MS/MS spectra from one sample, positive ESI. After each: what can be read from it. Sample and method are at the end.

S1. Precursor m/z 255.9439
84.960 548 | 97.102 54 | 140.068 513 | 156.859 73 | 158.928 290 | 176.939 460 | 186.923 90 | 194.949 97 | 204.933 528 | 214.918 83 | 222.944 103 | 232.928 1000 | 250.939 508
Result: Likely inorganic or metal-containing ion. RT = 480 s

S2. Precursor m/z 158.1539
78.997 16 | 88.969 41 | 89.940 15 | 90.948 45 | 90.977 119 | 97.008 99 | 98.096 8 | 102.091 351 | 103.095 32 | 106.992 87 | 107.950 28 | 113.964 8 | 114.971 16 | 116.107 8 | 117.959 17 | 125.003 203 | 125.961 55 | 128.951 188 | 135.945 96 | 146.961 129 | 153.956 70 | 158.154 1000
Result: Ion formula probably C9H20NO+. RT = 483 s

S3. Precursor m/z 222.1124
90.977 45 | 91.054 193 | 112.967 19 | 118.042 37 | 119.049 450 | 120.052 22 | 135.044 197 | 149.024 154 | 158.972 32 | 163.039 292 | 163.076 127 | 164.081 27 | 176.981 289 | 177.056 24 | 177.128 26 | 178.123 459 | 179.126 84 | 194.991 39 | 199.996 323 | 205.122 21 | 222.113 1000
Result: Ion formula probably C12H16NO3+. RT = 483 s.
Annotated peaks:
m/z 91.054 C7H7+
m/z 119.049 C8H7O+
m/z 135.044 C8H7O2+ (C4H9NO lost)
m/z 149.024 C8H5O3+ (C4H11N lost)
m/z 163.039 C9H7O3+ (C3H9N lost)
m/z 163.076 C10H11O2+ (C2H5NO lost)
m/z 177.056 C10H9O3+ (C2H7N lost)
m/z 178.123 C11H16NO+ (CO2 lost)
m/z 222.113 C12H16NO3+ (precursor)

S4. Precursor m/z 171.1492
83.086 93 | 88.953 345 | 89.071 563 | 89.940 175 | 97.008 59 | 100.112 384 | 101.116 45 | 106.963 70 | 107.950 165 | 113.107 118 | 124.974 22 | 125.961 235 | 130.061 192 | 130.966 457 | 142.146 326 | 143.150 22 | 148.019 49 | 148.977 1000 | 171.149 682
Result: Likely formula C9H18N2O ([M+H]+, ion C9H19N2O+). Some main peaks are unassigned, so the spectrum may be mixed. RT = 485 s

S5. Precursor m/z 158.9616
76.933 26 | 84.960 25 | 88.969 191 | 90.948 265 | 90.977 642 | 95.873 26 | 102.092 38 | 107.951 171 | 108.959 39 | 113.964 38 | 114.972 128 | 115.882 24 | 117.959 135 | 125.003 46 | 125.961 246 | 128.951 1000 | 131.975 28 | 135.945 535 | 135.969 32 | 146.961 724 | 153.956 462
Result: Likely inorganic or metal-containing ion. RT = 485 s

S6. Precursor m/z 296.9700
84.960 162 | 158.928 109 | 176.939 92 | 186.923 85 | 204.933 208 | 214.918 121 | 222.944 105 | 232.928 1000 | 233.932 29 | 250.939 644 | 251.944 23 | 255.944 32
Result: Likely inorganic or metal-containing ion. RT = 487 s

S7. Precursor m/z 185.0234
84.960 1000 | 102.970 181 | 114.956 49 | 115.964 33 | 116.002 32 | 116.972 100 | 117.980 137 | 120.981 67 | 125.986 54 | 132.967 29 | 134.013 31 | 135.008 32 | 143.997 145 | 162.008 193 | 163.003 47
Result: Likely calcium adduct ion: CaC5H9N2O3+. RT = 488 s

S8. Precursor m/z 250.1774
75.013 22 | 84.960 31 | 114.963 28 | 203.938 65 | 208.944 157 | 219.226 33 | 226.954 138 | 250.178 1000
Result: Likely inorganic or metal-containing ion. RT = 495 s

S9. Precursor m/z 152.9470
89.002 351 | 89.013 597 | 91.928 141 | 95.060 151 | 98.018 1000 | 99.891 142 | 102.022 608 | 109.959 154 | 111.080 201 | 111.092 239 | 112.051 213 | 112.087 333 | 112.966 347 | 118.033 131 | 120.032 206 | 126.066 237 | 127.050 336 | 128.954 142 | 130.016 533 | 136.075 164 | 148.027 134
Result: No annotation. RT = 498 s

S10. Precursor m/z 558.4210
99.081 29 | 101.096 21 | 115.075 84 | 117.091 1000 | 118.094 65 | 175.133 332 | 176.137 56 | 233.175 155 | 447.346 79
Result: [M+NH4]+ of C27H56O10; best candidate, uncertain: PPG (9), CC(O)COC(C)COC(C)COC(C)COC(C)COC(C)COC(C)COC(C)COC(C)CO. Likely class: Organooxygen compounds. RT = 500 s.
Annotated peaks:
m/z 115.075 C6H11O2+
m/z 117.091 C6H13O2+
m/z 175.133 C9H19O3+
m/z 233.175 C12H25O4+
Candidates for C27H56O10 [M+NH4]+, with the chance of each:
66% PPG (9), CC(O)COC(C)COC(C)COC(C)COC(C)COC(C)COC(C)COC(C)COC(C)CO
34% none of these

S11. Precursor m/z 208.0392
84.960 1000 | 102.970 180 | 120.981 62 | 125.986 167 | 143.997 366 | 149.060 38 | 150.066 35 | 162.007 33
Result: Likely calcium adduct ion: CaC7H10N3O2+. RT = 500 s

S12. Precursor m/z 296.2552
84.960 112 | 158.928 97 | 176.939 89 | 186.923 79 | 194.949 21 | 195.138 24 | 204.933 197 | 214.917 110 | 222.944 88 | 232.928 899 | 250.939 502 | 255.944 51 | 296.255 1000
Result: Likely inorganic or metal-containing ion. RT = 507 s

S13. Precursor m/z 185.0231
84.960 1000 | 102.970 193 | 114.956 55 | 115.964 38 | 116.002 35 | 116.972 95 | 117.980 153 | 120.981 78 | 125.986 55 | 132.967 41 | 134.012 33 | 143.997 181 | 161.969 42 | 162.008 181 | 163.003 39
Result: Likely calcium adduct ion: CaC5H9N2O3+. RT = 509 s

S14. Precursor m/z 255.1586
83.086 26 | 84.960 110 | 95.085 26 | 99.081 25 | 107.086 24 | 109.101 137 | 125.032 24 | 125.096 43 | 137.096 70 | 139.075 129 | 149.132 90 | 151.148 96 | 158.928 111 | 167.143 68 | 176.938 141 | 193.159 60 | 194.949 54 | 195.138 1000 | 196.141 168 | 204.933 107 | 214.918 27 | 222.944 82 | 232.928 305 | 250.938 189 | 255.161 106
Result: Likely formula C14H22O4 ([M+H]+, ion C14H23O4+). RT = 510 s.
Annotated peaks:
m/z 109.101 C8H13+
m/z 125.096 C8H13O+
m/z 137.096 C9H13O+
m/z 139.075 C8H11O2+
m/z 149.132 C11H17+
m/z 151.148 C11H19+
m/z 167.143 C11H19O+ (C3H4O3 lost)
m/z 193.159 C13H21O+ (CH2O3 lost)
m/z 195.138 C12H19O2+ (C2H4O2 lost)
m/z 255.161 C14H23O4+ (precursor)

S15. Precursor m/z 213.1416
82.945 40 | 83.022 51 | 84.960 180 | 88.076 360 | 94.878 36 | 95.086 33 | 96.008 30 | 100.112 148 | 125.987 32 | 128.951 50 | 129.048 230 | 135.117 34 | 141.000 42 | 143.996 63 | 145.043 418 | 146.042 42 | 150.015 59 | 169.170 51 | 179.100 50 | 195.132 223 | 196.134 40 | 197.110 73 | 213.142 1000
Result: Mass differences fit H2O to 195.132. RT = 514 s

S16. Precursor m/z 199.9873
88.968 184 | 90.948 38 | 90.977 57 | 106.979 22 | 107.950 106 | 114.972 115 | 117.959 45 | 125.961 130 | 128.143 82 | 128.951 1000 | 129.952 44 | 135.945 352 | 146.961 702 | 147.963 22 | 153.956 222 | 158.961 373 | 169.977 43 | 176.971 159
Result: Likely inorganic or metal-containing ion. RT = 518 s

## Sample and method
Instrument: Q Exactive
Study design: Non-targeted LC-MS/MS of solid-phase (PPL) extracted dissolved organic matter from marine water sampled in a bay. The runs are samples of different extraction volumes plus many blanks; no treatment comparison is designed.
Sample metadata: run type: blank; method: positive mode
Title: Marine DOM Hawaii K-Bay Survey
